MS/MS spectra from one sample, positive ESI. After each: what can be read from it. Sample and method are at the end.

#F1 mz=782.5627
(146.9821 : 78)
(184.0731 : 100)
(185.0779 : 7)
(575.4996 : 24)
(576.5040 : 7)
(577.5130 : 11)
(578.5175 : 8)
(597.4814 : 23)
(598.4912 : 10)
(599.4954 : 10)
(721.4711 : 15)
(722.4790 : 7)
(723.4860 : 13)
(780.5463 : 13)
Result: Ion formula probably C44H81NO8P+. Likely class: Glycerophospholipids. It comes off at 8.0 min.
Peak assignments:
- 578.5175 C36H68NO4+
- 184.0731 C5H15NO4P+

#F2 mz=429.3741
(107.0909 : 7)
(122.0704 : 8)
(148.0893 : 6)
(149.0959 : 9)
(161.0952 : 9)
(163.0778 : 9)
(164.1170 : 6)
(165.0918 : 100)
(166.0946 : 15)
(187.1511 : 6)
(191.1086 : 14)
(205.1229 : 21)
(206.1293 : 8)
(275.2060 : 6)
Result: Ion formula probably C29H49O2+. It comes off at 6.6 min.
Peak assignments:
- 205.1229 C13H17O2+
- 165.0918 C10H13O2+
- 161.0952 C11H13O+
- 149.0959 C10H13O+

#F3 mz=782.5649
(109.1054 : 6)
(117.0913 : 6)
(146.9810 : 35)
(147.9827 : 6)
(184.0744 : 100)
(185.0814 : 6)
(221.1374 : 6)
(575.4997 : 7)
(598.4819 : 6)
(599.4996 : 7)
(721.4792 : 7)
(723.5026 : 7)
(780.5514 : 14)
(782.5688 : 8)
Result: Ion formula probably C44H81NO8P+. Likely class: Glycerophospholipids. It comes off at 7.3 min.
Peak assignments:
- 782.5688 C44H81NO8P+ precursor
- 723.5026 C41H72O8P+ (loss of C3H9N)
- 185.0814 C9H13O4+
- 184.0744 C5H15NO4P+
- 117.0913 C6H13O2+

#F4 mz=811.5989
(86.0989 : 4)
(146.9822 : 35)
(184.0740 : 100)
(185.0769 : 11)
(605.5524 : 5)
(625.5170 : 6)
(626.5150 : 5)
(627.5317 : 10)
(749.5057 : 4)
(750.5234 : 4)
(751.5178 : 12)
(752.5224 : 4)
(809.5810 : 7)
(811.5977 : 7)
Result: Ion formula probably C45H84N2O8P+. This scan alone may not settle the call. It comes off at 6.5 min.
Peak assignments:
- 811.5977 C45H84N2O8P+ precursor
- 751.5178 C42H74NO8P+•
- 184.0740 C5H15NO4P+

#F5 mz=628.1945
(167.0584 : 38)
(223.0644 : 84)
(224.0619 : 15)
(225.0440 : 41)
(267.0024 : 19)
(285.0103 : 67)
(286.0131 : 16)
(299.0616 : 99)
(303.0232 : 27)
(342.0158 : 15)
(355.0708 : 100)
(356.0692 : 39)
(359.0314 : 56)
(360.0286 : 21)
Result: Reads as siloxane background ion. It comes off at 6.7 min.

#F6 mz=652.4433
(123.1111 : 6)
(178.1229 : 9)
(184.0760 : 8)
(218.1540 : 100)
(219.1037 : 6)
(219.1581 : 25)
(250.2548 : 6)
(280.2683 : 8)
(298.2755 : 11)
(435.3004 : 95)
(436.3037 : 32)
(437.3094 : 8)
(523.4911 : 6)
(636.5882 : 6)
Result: Formula candidates: C36H62NO9+ 0.25; C33H66NO9S+ 0.17. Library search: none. It comes off at 7.0 min.

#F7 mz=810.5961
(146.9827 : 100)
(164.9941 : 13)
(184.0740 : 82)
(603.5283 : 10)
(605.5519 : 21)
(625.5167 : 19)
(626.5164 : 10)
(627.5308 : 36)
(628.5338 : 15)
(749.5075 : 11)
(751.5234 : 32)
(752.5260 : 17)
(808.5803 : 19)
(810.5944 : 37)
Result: Ion formula C46H85NO8P+; adduct and structure open. Likely class: Glycerophospholipids. This scan alone may not settle the call. It comes off at 6.2 min.
Peak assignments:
- 810.5944 C46H85NO8P+ precursor
- 752.5260 C42H75NO8P+ (loss of C4H10)
- 751.5234 C43H76O8P+ (loss of C3H9N)
- 605.5519 C39H73O4+
- 184.0740 C5H15NO4P+
- 164.9941 C4H6O5P+

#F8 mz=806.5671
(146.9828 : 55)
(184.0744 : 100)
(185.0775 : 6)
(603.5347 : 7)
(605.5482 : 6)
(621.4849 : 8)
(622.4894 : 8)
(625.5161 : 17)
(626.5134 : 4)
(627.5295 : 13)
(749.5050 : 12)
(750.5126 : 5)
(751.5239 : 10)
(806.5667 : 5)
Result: Likely formula C46H80NO8P ([M+H]+, ion C46H81NO8P+). Likely class: Glycerophospholipids. It comes off at 6.2 min.
Peak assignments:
- 806.5667 C46H81NO8P+ precursor
- 751.5239 C43H76O8P+ (loss of C3H5N)
- 750.5126 C42H73NO8P+ (loss of C4H8)
- 749.5050 C42H72NO8P+•
- 605.5482 C39H73O4+
- 603.5347 C39H71O4+
- 184.0744 C5H15NO4P+

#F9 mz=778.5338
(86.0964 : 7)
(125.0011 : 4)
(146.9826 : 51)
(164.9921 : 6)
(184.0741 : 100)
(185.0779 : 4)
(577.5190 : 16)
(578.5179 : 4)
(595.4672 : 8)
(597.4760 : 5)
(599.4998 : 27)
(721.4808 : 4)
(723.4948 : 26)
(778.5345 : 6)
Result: Ion formula probably C42H78NNaO8P+. Likely class: Glycerophospholipids. It comes off at 6.3 min.
Peak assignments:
- 778.5345 C42H78NNaO8P+ precursor
- 164.9921 C2H7NaO5P+
- 146.9826 C2H5NaO4P+
- 86.0964 C5H12N+

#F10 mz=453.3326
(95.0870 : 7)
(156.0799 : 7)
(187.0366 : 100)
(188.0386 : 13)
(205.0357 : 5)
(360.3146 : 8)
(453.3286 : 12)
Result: Ion formula probably C28H46NaO3+. It comes off at 7.7 min.
Peak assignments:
- 187.0366 C9H8NaO3+
- 95.0870 C7H11+
Chance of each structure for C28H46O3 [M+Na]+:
- Cc1cc(O)c(C=O)c2c1OC(C)(CCCC(C)CCCC(C)CCCC(C)C)CC2 0.18
- CC1=C(C)C2=C(CCC(C)(CCCC(C)CCCC(C)CCCC(C)C)O2)C(=O)C1=O 0.10
- Cc1c(O)cc2c(c1C=O)OC(C)(CCCC(C)CCCC(C)CCCC(C)C)CC2 0.07
- CC(=CCC1=C(O)C(C)=C(C)C(=O)C1=O)CCCC(C)CCCC(C)CCCC(C)C 0.06
- CC(=O)c1c(O)ccc2c1OC(C)(CCCC(C)CCCC(C)CCCC(C)C)CC2 0.05
- other 0.54

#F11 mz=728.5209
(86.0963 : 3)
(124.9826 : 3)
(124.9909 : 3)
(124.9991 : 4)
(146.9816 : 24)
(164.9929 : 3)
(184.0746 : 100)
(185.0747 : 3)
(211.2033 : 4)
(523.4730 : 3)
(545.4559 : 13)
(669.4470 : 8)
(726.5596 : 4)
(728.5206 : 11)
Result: Ion formula probably C38H76NNaO8P+. It comes off at 6.8 min.
Peak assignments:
- 728.5206 C38H76NNaO8P+ precursor
- 669.4470 C35H67NaO8P+ (loss of C3H9N)
- 146.9816 C2H5NaO4P+

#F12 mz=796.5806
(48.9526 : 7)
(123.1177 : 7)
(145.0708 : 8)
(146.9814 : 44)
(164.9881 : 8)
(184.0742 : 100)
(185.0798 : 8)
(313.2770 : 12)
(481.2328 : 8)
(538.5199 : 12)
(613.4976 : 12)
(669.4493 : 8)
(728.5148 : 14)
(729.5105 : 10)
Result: Likely formula C45H82NO8P ([M+H]+, ion C45H83NO8P+). Likely class: Glycerophospholipids. It comes off at 6.6 min.
Peak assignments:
- 728.5148 C44H73O6P+•
- 669.4493 C37H66O8P+
- 538.5199 C34H68NO3+
- 313.2770 C22H35N+•
- 184.0742 C5H15NO4P+
- 123.1177 C9H15+

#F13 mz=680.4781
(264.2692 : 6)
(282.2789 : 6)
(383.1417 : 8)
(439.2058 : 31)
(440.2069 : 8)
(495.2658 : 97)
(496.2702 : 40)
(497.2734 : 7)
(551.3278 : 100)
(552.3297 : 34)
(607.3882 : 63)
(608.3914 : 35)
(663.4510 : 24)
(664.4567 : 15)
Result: Ion formula probably C42H67NO4P+. Likely class: Organic phosphoric acids and derivatives. It comes off at 7.4 min.
Peak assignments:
- 663.4510 C42H64O4P+ (loss of NH3)
- 608.3914 C37H55NO4P+ (loss of C5H12)
- 607.3882 C38H56O4P+ (loss of C4H11N)
- 551.3278 C34H48O4P+
- 495.2658 C30H40O4P+
- 439.2058 C26H32O4P+
- 383.1417 C22H24O4P+
- 282.2789 C18H36NO+
- 264.2692 C18H34N+

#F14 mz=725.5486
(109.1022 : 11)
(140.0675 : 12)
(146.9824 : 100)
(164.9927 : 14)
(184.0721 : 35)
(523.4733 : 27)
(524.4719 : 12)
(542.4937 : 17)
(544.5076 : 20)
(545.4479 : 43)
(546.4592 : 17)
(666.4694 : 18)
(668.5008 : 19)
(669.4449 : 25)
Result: Fragments with one fitting formula: 109.1022 C8H13+. Formula: undetermined. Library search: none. It comes off at 6.5 min.

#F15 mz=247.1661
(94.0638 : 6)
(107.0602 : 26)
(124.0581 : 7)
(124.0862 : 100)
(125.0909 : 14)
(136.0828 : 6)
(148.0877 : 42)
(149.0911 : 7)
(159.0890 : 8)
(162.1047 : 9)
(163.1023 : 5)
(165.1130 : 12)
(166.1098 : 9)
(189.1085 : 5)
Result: Ion formula probably C12H19N6+. It comes off at 8.0 min.
Peak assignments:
- 166.1098 C7H12N5+ (loss of C5H7N)
- 165.1130 C8H13N4+ (loss of C4H6N2)
- 148.0877 C8H10N3+ (loss of C4H9N3)
- 124.0862 C6H10N3+
- 107.0602 C6H7N2+

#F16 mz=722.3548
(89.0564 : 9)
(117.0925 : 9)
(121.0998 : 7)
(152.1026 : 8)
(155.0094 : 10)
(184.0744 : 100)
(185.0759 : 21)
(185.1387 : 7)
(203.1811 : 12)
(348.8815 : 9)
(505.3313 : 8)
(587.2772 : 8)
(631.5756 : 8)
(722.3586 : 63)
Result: Formula: undetermined. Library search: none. It comes off at 6.9 min.

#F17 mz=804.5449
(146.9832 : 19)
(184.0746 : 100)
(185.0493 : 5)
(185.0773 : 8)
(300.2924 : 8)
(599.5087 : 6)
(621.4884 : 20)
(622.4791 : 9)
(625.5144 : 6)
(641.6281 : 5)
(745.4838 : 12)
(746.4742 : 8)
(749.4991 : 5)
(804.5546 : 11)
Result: Ion formula probably C44H80NNaO8P+. Likely class: Glycerophospholipids. This scan alone may not settle the call. It comes off at 6.9 min.
Peak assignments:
- 804.5546 C44H80NNaO8P+ precursor
- 746.4742 C40H70NNaO8P+ (loss of C4H10)
- 745.4838 C41H71NaO8P+ (loss of C3H9N)
- 300.2924 C18H38NO2+
- 146.9832 C2H5NaO4P+

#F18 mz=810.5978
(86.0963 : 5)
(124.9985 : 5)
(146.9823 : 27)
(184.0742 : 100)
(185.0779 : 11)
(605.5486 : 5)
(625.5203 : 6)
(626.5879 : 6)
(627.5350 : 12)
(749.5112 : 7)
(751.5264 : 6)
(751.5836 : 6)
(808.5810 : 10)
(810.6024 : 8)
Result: Likely formula C46H84NO8P ([M+H]+, ion C46H85NO8P+). Likely class: Glycerophospholipids. This scan alone may not settle the call. It comes off at 6.8 min.
Peak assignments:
- 810.6024 C46H85NO8P+ precursor
- 751.5264 C43H76O8P+ (loss of C3H9N)
- 627.5350 C41H71O4+
- 626.5879 C42H76NO2+
- 605.5486 C39H73O4+
- 184.0742 C5H15NO4P+
- 86.0963 C5H12N+

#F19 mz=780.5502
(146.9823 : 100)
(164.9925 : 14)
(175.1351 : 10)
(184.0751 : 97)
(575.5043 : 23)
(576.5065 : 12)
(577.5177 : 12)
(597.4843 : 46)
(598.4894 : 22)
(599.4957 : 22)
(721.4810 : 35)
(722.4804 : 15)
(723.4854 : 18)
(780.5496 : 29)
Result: Ion formula probably C44H79NO8P+. Likely class: Glycerophospholipids. It comes off at 7.9 min.
Peak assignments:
- 780.5496 C44H79NO8P+ precursor
- 723.4854 C40H70NO8P+•
- 722.4804 C40H69NO8P+ (loss of C4H10)
- 721.4810 C41H70O8P+ (loss of C3H9N)
- 577.5177 C37H69O4+
- 575.5043 C37H67O4+
- 175.1351 C12H17N+•

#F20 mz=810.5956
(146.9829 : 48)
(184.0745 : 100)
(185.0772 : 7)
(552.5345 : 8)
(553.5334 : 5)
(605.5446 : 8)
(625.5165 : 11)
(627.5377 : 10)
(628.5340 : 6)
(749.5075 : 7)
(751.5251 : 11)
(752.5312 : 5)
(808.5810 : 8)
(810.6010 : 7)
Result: Probably PC 38:4, C46H84NO8P, as [M+H]+. This scan alone may not settle the call. It comes off at 8.0 min.
Peak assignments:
- 810.6010 C46H85NO8P+ precursor
- 751.5251 C43H76O8P+ (loss of C3H9N)
- 628.5340 C40H70NO4+
- 627.5377 C41H71O4+
- 553.5334 C39H69O+
- 552.5345 C35H70NO3+
- 184.0745 C5H15NO4P+

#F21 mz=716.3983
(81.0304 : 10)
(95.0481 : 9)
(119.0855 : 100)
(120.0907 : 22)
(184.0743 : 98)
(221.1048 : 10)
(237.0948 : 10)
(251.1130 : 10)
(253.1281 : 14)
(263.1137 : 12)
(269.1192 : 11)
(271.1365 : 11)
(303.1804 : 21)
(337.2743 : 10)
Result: Fragments with one fitting formula: 119.0855 C9H11+. Formula: undetermined. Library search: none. It comes off at 6.8 min.

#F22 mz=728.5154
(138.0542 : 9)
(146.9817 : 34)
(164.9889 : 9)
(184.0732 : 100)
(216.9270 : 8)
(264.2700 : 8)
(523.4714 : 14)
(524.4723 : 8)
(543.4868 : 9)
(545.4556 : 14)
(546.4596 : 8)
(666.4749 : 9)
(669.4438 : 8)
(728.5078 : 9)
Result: Probably PC 32:3, C40H74NO8P, as [M+H]+. This scan alone may not settle the call. It comes off at 8.0 min.
Peak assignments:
- 545.4556 C35H61O4+
- 523.4714 C33H63O4+
- 264.2700 C18H34N+
- 184.0732 C5H15NO4P+
- 138.0542 C7H8NO2+

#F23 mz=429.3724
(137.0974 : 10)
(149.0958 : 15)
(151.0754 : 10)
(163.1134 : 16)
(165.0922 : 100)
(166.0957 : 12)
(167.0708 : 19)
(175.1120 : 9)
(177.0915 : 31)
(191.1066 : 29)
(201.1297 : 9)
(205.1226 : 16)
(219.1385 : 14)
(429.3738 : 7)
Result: Ion formula probably C29H49O2+. It comes off at 7.8 min.
Peak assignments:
- 429.3738 C29H49O2+ precursor
- 219.1385 C14H19O2+
- 205.1226 C13H17O2+
- 191.1066 C12H15O2+
- 177.0915 C11H13O2+
- 175.1120 C12H15O+
- 165.0922 C10H13O2+
- 151.0754 C9H11O2+
- 149.0958 C10H13O+
- 137.0974 C9H13O+
Chance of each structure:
- Cc1c(C)c2c(c(C)c1O)C=CC(C)(CCCC(C)CCCC(C)CCCC(C)C)O2 as [M+H]+ 0.30
- Tocopherylquinone, CC1=C(C)C(=O)C(CCC(C)(O)CCCC(C)CCCC(C)CCCC(C)C)=C(C)C1=O as [M+H-H2O]+ 0.07
- other 0.63

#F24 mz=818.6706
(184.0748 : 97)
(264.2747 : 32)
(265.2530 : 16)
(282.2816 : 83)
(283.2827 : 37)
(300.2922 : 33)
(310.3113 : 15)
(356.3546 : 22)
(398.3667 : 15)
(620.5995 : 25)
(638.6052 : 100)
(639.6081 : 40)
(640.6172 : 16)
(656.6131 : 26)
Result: Formula: undetermined. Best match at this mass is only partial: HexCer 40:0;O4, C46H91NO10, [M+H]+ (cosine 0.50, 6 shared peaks). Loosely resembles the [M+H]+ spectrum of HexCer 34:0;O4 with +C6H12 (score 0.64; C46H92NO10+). It comes off at 6.9 min.

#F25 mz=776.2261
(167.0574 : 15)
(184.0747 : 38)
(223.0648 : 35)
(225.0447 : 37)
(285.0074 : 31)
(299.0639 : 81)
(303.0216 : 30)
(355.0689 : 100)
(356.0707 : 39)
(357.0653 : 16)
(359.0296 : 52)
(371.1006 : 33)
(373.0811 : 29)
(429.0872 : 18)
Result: Reads as siloxane background ion. It comes off at 7.5 min.

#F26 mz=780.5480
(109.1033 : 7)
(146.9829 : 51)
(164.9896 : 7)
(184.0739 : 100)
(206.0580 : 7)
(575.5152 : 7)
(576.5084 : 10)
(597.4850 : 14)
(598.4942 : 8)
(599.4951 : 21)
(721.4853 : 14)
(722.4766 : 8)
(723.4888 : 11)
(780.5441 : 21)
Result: Probably PC 36:5, C44H78NO8P, as [M+H]+. It comes off at 7.4 min.
Peak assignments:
- 723.4888 C40H70NO8P+•
- 722.4766 C40H69NO8P+ (loss of C4H10)
- 721.4853 C41H70O8P+ (loss of C3H9N)
- 598.4942 C35H69NO4P+
- 576.5084 C33H71NO4P+
- 575.5152 C34H72O4P+
- 206.0580 C7H13NO4P+
- 184.0739 C5H15NO4P+

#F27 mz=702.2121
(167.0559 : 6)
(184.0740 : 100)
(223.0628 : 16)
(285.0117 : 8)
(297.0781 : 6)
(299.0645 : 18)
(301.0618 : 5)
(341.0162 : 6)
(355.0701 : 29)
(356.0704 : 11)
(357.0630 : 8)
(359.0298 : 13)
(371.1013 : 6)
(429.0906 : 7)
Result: Reads as siloxane background ion. It comes off at 7.1 min.

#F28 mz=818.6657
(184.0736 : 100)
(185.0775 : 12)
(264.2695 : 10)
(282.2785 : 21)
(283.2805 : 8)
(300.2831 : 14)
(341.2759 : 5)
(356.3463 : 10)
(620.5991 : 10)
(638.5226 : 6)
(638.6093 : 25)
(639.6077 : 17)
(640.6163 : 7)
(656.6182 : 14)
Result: Precursor loses C6H10O5 to 656.6182, C6H12O6 to 638.6093. Formula: undetermined. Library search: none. It comes off at 6.3 min.

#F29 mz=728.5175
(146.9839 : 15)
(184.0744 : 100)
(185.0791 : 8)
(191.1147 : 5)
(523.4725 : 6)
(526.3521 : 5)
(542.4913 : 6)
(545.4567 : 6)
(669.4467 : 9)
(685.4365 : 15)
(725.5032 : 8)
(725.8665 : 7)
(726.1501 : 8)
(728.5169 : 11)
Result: Tentatively the lipid PC 32:3 (C40H74NO8P, [M+H]+). It comes off at 7.3 min.
Peak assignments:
- 728.5169 C40H75NO8P+ precursor
- 669.4467 C37H66O8P+ (loss of C3H9N)
- 545.4567 C35H61O4+
- 526.3521 C25H53NO8P+
- 523.4725 C33H63O4+
- 184.0744 C5H15NO4P+
- 146.9839 C4H4O4P+

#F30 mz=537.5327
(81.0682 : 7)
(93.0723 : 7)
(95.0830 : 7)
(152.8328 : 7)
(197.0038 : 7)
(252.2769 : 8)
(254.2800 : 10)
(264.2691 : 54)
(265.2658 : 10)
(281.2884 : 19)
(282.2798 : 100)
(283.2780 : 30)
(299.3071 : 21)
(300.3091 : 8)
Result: [M+H]+ of C34H68N2O2; a weak lead is N-[2-(hexadecanoylamino)ethyl]hexadecanamide, CCCCCCCCCCCCCCCC(=O)NCCNC(=O)CCCCCCCCCCCCCCC or something close to it. This scan alone may not settle the call. It comes off at 7.4 min.
Peak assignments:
- 299.3071 C18H39N2O+
- 282.2798 C18H36NO+
- 265.2658 C17H33N2+
- 264.2691 C18H34N+
Chance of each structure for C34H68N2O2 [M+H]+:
- N-[2-(hexadecanoylamino)ethyl]hexadecanamide, CCCCCCCCCCCCCCCC(=O)NCCNC(=O)CCCCCCCCCCCCCCC 0.69
- other 0.31

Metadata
Organism or sample type: Mus musculus
MS platform: impact
Genotype: ApoE knockout
Material: feces
Title: ApoE-Knockout Mice Hypoxia Antibiotics
Keywords: Fecal, Mouse, Hypoxia
Repository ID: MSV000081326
